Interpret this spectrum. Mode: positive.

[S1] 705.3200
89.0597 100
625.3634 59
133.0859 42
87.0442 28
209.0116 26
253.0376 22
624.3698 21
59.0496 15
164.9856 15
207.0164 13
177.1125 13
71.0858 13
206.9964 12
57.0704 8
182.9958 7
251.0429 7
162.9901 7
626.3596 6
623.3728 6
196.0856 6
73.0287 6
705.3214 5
Losses from the precursor: SO3 to 625.3634. Low-mass fragments fit 89.0597 C4H9O2+, 87.0442 C4H7O2+, 71.0858 C5H11+, 59.0496 C3H7O+, 57.0704 C4H9+. Possible markers: 89.0597 (polyethylene glycol unit). No formula scored well. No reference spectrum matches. It comes off at 7.5 min.

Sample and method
Source: Mus musculus
Mass spectrometer: Q Exactive
Health: healthy
Treatment: control (no sleep deprivation)
Strain: C57BL/6N
Extract: methanol-water (4:1)
Method: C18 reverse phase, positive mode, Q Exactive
Material: serum
Study: ONR Primary - plasma
